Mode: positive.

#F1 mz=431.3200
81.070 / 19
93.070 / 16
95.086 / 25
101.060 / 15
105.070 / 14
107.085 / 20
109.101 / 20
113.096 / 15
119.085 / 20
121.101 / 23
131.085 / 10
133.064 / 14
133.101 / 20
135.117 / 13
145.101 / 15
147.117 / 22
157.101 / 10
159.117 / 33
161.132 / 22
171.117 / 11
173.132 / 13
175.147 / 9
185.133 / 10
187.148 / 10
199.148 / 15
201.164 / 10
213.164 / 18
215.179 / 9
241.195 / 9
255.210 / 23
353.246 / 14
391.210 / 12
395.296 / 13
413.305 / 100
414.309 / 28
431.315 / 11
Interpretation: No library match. Formula: undetermined. By mass alone: 173.132 C13H17+, 171.117 C13H15+, 161.132 C12H17+, 159.117 C12H15+, 157.101 C12H13+, 147.117 C11H15+, 145.101 C11H13+, 135.117 C10H15+, 133.101 C10H13+, 131.085 C10H11+, 121.101 C9H13+, 119.085 C9H11+, 109.101 C8H13+, 107.085 C8H11+, 105.070 C8H9+, 95.086 C7H11+, 93.070 C7H9+, 81.070 C6H9+. Retention 244 s.

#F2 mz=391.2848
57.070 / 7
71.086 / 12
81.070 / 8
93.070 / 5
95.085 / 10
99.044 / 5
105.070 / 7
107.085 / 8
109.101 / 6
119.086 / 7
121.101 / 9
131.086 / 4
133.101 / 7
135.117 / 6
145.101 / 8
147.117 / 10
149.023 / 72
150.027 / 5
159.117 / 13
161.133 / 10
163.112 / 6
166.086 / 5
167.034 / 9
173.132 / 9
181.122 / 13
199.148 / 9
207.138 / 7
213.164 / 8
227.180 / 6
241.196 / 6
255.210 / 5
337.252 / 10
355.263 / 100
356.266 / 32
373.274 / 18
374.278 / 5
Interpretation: [M+H-H2O]+ of C24H40O5; a weak lead is cholic acid, CC(CCC(=O)O)C1CCC2C3C(O)CC4CC(O)CCC4(C)C3CC(O)C12C or something close to it. Class: Steroids and steroid derivatives. Estimated probability 0.60. Retention 248 s.
Fragment ions: 373.274 C24H37O3+ (loss of H2O); 355.263 C24H35O2+ (loss of 2 H2O); 337.252 C24H33O+ (loss of 3 H2O); 255.210 C19H27+; 241.196 C18H25+; 227.180 C17H23+; 213.164 C16H21+; 207.138 C13H19O2+; 199.148 C15H19+; 181.122 C11H17O2+; 173.132 C13H17+; 167.034 C8H7O4+; 163.112 C11H15O+; 161.133 C12H17+; 159.117 C12H15+; 149.023 C8H5O3+; 147.117 C11H15+; 145.101 C11H13+; 135.117 C10H15+; 133.101 C10H13+; 131.086 C10H11+; 121.101 C9H13+; 119.086 C9H11+; 109.101 C8H13+; 107.085 C8H11+; 105.070 C8H9+; 99.044 C5H7O2+; 95.085 C7H11+; 93.070 C7H9+; 81.070 C6H9+; 71.086 C5H11+; 57.070 C4H9+
Structure candidates, most likely first: 3alpha,12beta-Dihydroxy-5beta-chol-9(11)-en-24-oic Acid, CC(CCC(=O)O)C1CCC2C3CCC4CC(O)CCC4(C)C3=CC(O)C12C as [M+H]+, p=0.14; 3beta-Hydroxy-11-oxo-5beta-cholan-24-oic Acid, CC(CCC(=O)O)C1CCC2C3CCC4CC(O)CCC4(C)C3C(=O)CC12C as [M+H]+, p=0.04; CC(CCC(=O)O)C1CCC2C3C(O)CC4CC(O)CCC4(C)C3C(O)CC12C as [M+H-H2O]+, p=0.04; cholic acid, CC(CCC(=O)O)C1CCC2C3C(O)CC4CC(O)CCC4(C)C3CC(O)C12C as [M+H-H2O]+, p=0.03; other, p=0.75

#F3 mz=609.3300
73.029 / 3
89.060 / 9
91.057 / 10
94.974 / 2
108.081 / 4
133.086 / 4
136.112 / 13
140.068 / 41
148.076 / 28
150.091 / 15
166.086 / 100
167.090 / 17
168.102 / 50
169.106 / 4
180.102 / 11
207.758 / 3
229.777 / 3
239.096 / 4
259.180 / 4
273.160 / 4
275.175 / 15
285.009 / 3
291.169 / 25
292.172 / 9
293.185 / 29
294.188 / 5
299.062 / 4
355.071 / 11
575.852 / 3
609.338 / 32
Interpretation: Ion C33H45N4O7+, likely [M+H]+ of C33H44N4O7; structure open. Estimated probability 0.86. Retention 232 s.
Fragment ions: 355.071 C18H13NO7+•; 293.185 C16H25N2O3+; 291.169 C16H23N2O3+; 275.175 C16H23N2O2+; 259.180 C16H23N2O+; 180.102 C10H14NO2+; 168.102 C9H14NO2+; 166.086 C9H12NO2+; 150.091 C9H12NO+; 148.076 C9H10NO+; 140.068 C5H8N4O+•; 136.112 C9H14N+
Structure candidates for C33H44N4O7 [M+H]+, most likely first: CCC1=C(C)C(Cc2[nH]c(Cc3[nH]c(CC4NC(=O)C(C)=C4CCO)c(C)c3CCC(=O)O)c(CCC(=O)O)c2C)NC1=O, p=0.10; other, p=0.90

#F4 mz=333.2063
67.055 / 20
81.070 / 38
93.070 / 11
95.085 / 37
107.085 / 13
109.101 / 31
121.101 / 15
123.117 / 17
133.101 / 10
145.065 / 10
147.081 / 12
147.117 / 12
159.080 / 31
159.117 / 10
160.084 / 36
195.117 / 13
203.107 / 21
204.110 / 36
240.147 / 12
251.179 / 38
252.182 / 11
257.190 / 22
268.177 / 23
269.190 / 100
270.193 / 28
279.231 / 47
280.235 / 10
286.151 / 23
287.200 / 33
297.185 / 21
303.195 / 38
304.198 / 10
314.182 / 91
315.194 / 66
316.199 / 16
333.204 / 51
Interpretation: Ion C20H29O4+, likely [M+H]+ of C20H28O4; structure open. Estimated probability 0.87. Retention 239 s.
Fragment ions: 333.204 C20H29O4+ (precursor); 315.194 C20H27O3+ (loss of H2O); 303.195 C19H27O3+ (loss of CH2O); 297.185 C20H25O2+ (loss of 2 H2O); 287.200 C19H27O2+ (loss of CH2O2); 269.190 C19H25O+ (loss of CH2O2 + H2O); 257.190 C18H25O+ (loss of C2H4O3); 251.179 C19H23+ (loss of CH6O4); 203.107 C13H15O2+; 159.117 C12H15+; 159.080 C11H11O+; 147.117 C11H15+; 147.081 C10H11O+; 145.065 C10H9O+; 133.101 C10H13+; 123.117 C9H15+; 121.101 C9H13+; 109.101 C8H13+; 107.085 C8H11+; 95.085 C7H11+; 93.070 C7H9+; 81.070 C6H9+; 67.055 C5H7+

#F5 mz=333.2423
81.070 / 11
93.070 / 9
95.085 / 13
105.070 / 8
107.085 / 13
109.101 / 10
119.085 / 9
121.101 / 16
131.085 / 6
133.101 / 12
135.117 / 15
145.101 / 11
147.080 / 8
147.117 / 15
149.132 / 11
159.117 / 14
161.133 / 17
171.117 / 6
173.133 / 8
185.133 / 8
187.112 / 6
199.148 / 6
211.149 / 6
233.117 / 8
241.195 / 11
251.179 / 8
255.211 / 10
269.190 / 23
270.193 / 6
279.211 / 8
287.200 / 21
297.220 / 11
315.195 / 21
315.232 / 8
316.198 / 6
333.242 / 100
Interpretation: Ion C21H33O3+, likely [M+H]+ of C21H32O3; structure open. Class: Steroids and steroid derivatives. Estimated probability 0.85. Retention 217 s.
Fragment ions: 333.242 C21H33O3+ (precursor); 315.232 C21H31O2+ (loss of H2O); 297.220 C21H29O+ (loss of 2 H2O); 287.200 C19H27O2+ (loss of C2H6O); 279.211 C21H27+ (loss of 3 H2O); 269.190 C19H25O+ (loss of C2H8O2); 255.211 C19H27+ (loss of C2H6O3); 251.179 C19H23+ (loss of C2H10O3); 241.195 C18H25+ (loss of C3H8O3); 233.117 C14H17O3+; 199.148 C15H19+; 187.112 C13H15O+; 185.133 C14H17+; 173.133 C13H17+; 171.117 C13H15+; 161.133 C12H17+; 159.117 C12H15+; 149.132 C11H17+; 147.117 C11H15+; 147.080 C10H11O+; 145.101 C11H13+; 135.117 C10H15+; 133.101 C10H13+; 131.085 C10H11+; 121.101 C9H13+; 119.085 C9H11+; 109.101 C8H13+; 107.085 C8H11+; 105.070 C8H9+; 95.085 C7H11+; 93.070 C7H9+; 81.070 C6H9+
Structure candidates for C21H32O3 [M+H]+, most likely first: Alfaxalone, CC(=O)C1CCC2C3CCC4CC(O)CCC4(C)C3C(=O)CC12C, p=0.30; CC(=O)C12OC1CC1C3CCC4CC(O)CCC4(C)C3CCC12C, p=0.11; 5beta-dihydrodeoxycorticosterone, CC12CCC(=O)CC1CCC1C2CCC2(C)C(C(=O)CO)CCC12, p=0.11; 17-Hydroxypregnane-3,20-dione, CC(=O)C1(O)CCC2C3CCC4CC(=O)CCC4(C)C3CCC21C, p=0.08; CCOC1CCC2CCC3C4CCC(=O)C4(C)CC(=O)C3C2(C)C1, p=0.04; other, p=0.36

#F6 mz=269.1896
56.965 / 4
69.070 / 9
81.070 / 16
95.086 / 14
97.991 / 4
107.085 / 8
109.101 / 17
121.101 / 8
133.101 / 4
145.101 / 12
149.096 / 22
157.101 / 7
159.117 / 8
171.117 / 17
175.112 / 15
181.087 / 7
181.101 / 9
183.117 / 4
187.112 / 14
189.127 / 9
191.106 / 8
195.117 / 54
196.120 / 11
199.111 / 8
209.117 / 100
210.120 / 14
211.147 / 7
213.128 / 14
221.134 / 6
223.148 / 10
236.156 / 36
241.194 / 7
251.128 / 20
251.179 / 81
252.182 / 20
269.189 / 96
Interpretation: Best ion formula, uncertain: C19H25O+. Estimated probability 0.54. Retention 229 s.
Fragment ions: 269.189 C19H25O+ (precursor); 251.179 C19H23+ (loss of H2O); 241.194 C18H25+ (loss of CO); 236.156 C18H20+•; 223.148 C17H19+ (loss of C2H6O); 221.134 C17H17+ (loss of C2H8O); 213.128 C15H17O+ (loss of C4H8); 211.147 C16H19+ (loss of C3H6O); 199.111 C14H15O+ (loss of C5H10); 195.117 C15H15+ (loss of C4H10O); 189.127 C13H17O+ (loss of C6H8); 187.112 C13H15O+ (loss of C6H10); 183.117 C14H15+ (loss of C5H10O); 181.101 C14H13+ (loss of C5H12O); 175.112 C12H15O+ (loss of C7H10); 171.117 C13H15+ (loss of C6H10O); 159.117 C12H15+; 157.101 C12H13+; 149.096 C10H13O+; 145.101 C11H13+; 133.101 C10H13+; 121.101 C9H13+; 109.101 C8H13+; 107.085 C8H11+; 95.086 C7H11+; 81.070 C6H9+; 69.070 C5H9+

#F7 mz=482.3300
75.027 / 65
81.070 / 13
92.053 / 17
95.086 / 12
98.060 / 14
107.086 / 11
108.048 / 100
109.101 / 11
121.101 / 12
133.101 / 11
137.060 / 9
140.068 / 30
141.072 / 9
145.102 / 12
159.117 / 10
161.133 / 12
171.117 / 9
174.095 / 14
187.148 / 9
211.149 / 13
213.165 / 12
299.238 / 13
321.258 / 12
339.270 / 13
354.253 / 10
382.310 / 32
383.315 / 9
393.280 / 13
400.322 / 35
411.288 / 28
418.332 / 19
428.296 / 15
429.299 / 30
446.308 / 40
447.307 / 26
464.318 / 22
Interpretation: Ion C27H48NO4S+, likely [M+H]+ of C27H47NO4S; structure open. Estimated probability 0.87. Retention 228 s.
Fragment ions: 464.318 C27H46NO3S+ (loss of H2O); 446.308 C27H44NO2S+ (loss of 2 H2O); 418.332 C26H44NO3+ (loss of CH4OS); 393.280 C24H41O2S+ (loss of C3H7NO2); 382.310 C26H40NO+; 321.258 C24H33+; 299.238 C21H31O+; 213.165 C16H21+; 211.149 C16H19+; 187.148 C14H19+; 174.095 C8H16NOS+; 171.117 C13H15+; 161.133 C12H17+; 159.117 C12H15+; 145.102 C11H13+; 137.060 C8H9O2+; 133.101 C10H13+; 121.101 C9H13+; 109.101 C8H13+; 108.048 C3H10NOS+; 107.086 C8H11+; 98.060 C5H8NO+; 95.086 C7H11+; 92.053 C3H10NS+; 81.070 C6H9+; 75.027 C3H7S+
Structure candidates for C27H47NO4S [M+H]+, most likely first: CC(CCC(=O)NCCS(C)=O)C1CCC2C3C(O)CC4CC(O)CCC4(C)C3CCC12C, p=0.10; CC(CCC(=O)NCCS(C)=O)C1CCC2C3CCC4CC(O)CCC4(C)C3CC(O)C12C, p=0.08; CSCCNC(=O)CCC(C)C1CCC2C3C(O)CC4CC(O)CCC4(C)C3CC(O)C12C, p=0.05; CSCCNC(=O)CCC(C)C1CCC2C3C(O)C(O)C4CC(O)CCC4(C)C3CCC12C, p=0.03; CC(CCC(=O)NCCS(C)=O)C1CCC2C3CC(O)C4CC(O)CCC4(C)C3CCC12C (in silico), p=0.03; other, p=0.71

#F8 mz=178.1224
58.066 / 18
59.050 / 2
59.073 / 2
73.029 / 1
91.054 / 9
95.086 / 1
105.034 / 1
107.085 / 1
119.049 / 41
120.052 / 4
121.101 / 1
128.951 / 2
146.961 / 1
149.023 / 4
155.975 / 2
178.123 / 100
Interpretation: Tentatively trimethyl(phenacyl)azanium, C[N+](C)(C)CC(=O)c1ccccc1 (C11H16NO, [M]+). Estimated probability 0.62. Retention 234 s.
Fragment ions: 178.123 C11H16NO+ (precursor); 119.049 C8H7O+ (loss of C3H9N); 91.054 C7H7+ (loss of C4H9NO); 59.050 C3H7O+; 58.066 C3H8N+
Structure candidates for C11H16NO [M]+, most likely first: trimethyl(phenacyl)azanium, C[N+](C)(C)CC(=O)c1ccccc1, p=0.62; other, p=0.38

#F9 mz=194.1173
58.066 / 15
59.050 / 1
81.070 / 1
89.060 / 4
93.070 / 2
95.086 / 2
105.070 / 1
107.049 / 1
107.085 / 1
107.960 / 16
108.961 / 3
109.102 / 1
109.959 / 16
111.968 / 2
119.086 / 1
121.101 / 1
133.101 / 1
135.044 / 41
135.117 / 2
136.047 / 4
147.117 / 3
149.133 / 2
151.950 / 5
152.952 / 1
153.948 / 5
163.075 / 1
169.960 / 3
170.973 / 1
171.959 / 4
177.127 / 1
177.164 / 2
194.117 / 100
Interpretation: Ion C11H16NO2+, likely [M+H]+ of C11H15NO2; structure open. Estimated probability 0.89. Retention 231 s.
Fragment ions: 194.117 C11H16NO2+ (precursor); 135.117 C10H15+ (loss of CHNO2); 135.044 C8H7O2+ (loss of C3H9N); 93.070 C7H9+; 58.066 C3H8N+

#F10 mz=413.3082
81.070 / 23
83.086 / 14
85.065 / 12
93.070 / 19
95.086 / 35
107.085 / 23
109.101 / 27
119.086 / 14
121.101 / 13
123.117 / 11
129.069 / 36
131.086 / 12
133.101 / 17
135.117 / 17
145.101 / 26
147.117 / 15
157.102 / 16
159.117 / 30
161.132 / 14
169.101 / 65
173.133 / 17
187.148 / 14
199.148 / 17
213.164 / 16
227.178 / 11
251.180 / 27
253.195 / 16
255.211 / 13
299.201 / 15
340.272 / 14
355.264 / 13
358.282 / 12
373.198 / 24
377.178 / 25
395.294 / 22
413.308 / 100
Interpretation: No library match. Formula: undetermined. By mass alone: 173.133 C13H17+, 169.101 C13H13+, 161.132 C12H17+, 159.117 C12H15+, 157.102 C12H13+, 147.117 C11H15+, 145.101 C11H13+, 135.117 C10H15+, 133.101 C10H13+, 131.086 C10H11+, 129.069 C10H9+, 123.117 C9H15+, 121.101 C9H13+, 119.086 C9H11+, 109.101 C8H13+, 107.085 C8H11+, 95.086 C7H11+, 93.070 C7H9+, 83.086 C6H11+, 81.070 C6H9+. Retention 232 s.

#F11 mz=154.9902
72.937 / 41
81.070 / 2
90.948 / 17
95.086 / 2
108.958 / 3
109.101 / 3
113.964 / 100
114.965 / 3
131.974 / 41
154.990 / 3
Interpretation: Likely inorganic or metal-containing ion. Estimated probability 0.80. Retention 238 s.

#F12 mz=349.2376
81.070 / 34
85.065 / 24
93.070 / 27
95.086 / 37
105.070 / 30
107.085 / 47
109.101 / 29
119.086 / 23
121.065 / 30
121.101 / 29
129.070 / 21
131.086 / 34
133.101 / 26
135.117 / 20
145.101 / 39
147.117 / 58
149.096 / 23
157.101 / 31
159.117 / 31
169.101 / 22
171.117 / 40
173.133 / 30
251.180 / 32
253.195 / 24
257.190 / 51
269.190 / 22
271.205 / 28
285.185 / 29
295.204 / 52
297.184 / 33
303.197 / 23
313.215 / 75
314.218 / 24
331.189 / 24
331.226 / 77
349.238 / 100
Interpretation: [M+H]+ of C21H32O4; a weak lead is Alfadolone, CC12CC(=O)C3C(CCC4CC(O)CCC43C)C1CCC2C(=O)CO or something close to it. Estimated probability 0.66. Retention 222 s.
Fragment ions: 349.238 C21H33O4+ (precursor); 331.226 C21H31O3+ (loss of H2O); 313.215 C21H29O2+ (loss of 2 H2O); 303.197 C19H27O3+ (loss of C2H6O); 297.184 C20H25O2+ (loss of CH8O2); 295.204 C21H27O+ (loss of 3 H2O); 285.185 C19H25O2+ (loss of C2H8O2); 271.205 C19H27O+ (loss of C2H6O3); 269.190 C19H25O+ (loss of C2H8O3); 257.190 C18H25O+ (loss of C3H8O3); 253.195 C19H25+ (loss of C2H8O4); 251.180 C19H23+ (loss of C2H10O4); 173.133 C13H17+; 171.117 C13H15+; 169.101 C13H13+; 159.117 C12H15+; 157.101 C12H13+; 149.096 C10H13O+; 147.117 C11H15+; 145.101 C11H13+; 135.117 C10H15+; 133.101 C10H13+; 131.086 C10H11+; 129.070 C10H9+; 121.101 C9H13+; 121.065 C8H9O+; 119.086 C9H11+; 109.101 C8H13+; 107.085 C8H11+; 105.070 C8H9+; 95.086 C7H11+; 93.070 C7H9+; 85.065 C5H9O+; 81.070 C6H9+
Structure candidates for C21H32O4 [M+H]+, most likely first: Alfadolone, CC12CC(=O)C3C(CCC4CC(O)CCC43C)C1CCC2C(=O)CO, p=0.45; CC(=O)C1(O)CCC2C3CCC4CC(O)CCC4(C)C3C(=O)CC21C, p=0.20; CC(=O)C1CCC2C3CCC4CC(O)C(O)CC4(C)C3C(=O)CC12C, p=0.07; other, p=0.28

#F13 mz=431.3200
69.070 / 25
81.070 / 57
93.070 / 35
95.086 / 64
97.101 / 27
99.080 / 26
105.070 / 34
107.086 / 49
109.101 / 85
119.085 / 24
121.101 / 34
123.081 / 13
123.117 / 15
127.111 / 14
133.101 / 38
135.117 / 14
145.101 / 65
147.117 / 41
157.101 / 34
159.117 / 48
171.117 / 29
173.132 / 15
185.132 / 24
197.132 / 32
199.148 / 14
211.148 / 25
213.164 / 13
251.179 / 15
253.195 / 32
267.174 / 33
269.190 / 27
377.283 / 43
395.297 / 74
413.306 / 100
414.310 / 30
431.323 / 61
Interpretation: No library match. Formula: undetermined. By mass alone: 171.117 C13H15+, 159.117 C12H15+, 157.101 C12H13+, 147.117 C11H15+, 145.101 C11H13+, 135.117 C10H15+, 133.101 C10H13+, 123.117 C9H15+, 121.101 C9H13+, 119.085 C9H11+, 109.101 C8H13+, 107.086 C8H11+, 105.070 C8H9+, 97.101 C7H13+, 95.086 C7H11+, 93.070 C7H9+, 81.070 C6H9+, 69.070 C5H9+. Retention 217 s.

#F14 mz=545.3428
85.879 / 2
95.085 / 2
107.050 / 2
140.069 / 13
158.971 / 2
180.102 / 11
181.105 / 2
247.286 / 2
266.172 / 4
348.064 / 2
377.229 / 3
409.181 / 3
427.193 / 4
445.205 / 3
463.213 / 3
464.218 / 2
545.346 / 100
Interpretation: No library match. Formula: undetermined. By mass alone: 107.050 C7H7O+, 95.085 C7H11+. Retention 224 s.

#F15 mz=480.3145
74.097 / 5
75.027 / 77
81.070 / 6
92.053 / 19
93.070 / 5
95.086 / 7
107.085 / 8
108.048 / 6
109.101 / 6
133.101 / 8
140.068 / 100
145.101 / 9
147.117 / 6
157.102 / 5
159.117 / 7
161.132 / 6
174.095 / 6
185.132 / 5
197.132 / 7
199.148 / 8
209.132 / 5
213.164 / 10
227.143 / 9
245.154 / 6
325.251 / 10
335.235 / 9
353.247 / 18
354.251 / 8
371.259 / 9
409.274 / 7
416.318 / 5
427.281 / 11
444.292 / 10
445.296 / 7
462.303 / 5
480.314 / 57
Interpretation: Best ion formula, uncertain: C27H46NO4S+. Estimated probability 0.59. Retention 229 s.
Fragment ions: 480.314 C27H46NO4S+ (precursor); 462.303 C27H44NO3S+ (loss of H2O); 444.292 C27H42NO2S+ (loss of 2 H2O); 371.259 C24H35O3+; 353.247 C24H33O2+; 335.235 C24H31O+; 325.251 C23H33O+; 245.154 C16H21O2+; 227.143 C16H19O+; 213.164 C16H21+; 209.132 C16H17+; 199.148 C15H19+; 197.132 C15H17+; 185.132 C14H17+; 174.095 C8H16NOS+; 161.132 C12H17+; 159.117 C12H15+; 157.102 C12H13+; 147.117 C11H15+; 145.101 C11H13+; 133.101 C10H13+; 109.101 C8H13+; 108.048 C3H10NOS+; 107.085 C8H11+; 95.086 C7H11+; 93.070 C7H9+; 92.053 C3H10NS+; 81.070 C6H9+; 75.027 C3H7S+; 74.097 C4H12N+
Structure candidates for C27H45NO4S [M+H]+, most likely first: CSCCNC(=O)CCC(C)C1CCC2C3C(O)CC4CC(O)CCC4(C)C3CC(=O)C12C (in silico), p=0.17; other, p=0.83

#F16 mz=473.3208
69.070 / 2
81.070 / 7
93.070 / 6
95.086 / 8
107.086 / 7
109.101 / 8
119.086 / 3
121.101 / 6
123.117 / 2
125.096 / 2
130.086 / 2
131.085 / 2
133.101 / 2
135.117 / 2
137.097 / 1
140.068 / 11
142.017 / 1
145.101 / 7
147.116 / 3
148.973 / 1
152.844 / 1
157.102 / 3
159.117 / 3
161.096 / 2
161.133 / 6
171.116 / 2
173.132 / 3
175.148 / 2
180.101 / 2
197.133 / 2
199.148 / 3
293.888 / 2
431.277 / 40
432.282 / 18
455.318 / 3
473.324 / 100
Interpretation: Ion C27H46NaO5+, likely [M+Na]+ of C27H46O5; structure open. Estimated probability 0.72. Retention 246 s.
Fragment ions: 473.324 C27H46NaO5+ (precursor); 431.277 C24H40NaO5+ (loss of C3H6); 199.148 C15H19+; 197.133 C15H17+; 175.148 C13H19+; 173.132 C13H17+; 171.116 C13H15+; 161.133 C12H17+; 161.096 C11H13O+; 159.117 C12H15+; 157.102 C12H13+; 147.116 C11H15+; 145.101 C11H13+; 135.117 C10H15+; 133.101 C10H13+; 131.085 C10H11+; 125.096 C8H13O+; 123.117 C9H15+; 121.101 C9H13+; 119.086 C9H11+; 109.101 C8H13+; 107.086 C8H11+; 95.086 C7H11+; 93.070 C7H9+; 81.070 C6H9+; 69.070 C5H9+
Structure candidates for C27H46O5 [M+Na]+, most likely first: CC(C)OC(=O)CCC(C)C1CCC2C3C(O)C(O)C4CC(O)CCC4(C)C3CCC12C, p=0.14; CCCOC(=O)CCC(C)C1CCC2C3C(O)CC4CC(O)CCC4(C)C3CC(O)C12C, p=0.03; other, p=0.83

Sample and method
Sample origin: Rattus norvegicus
MS platform: Q Exactive
Preparation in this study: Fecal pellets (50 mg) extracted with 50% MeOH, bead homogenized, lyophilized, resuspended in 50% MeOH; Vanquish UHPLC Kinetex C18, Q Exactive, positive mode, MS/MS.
Material: feces
Study: ONR RatStudy
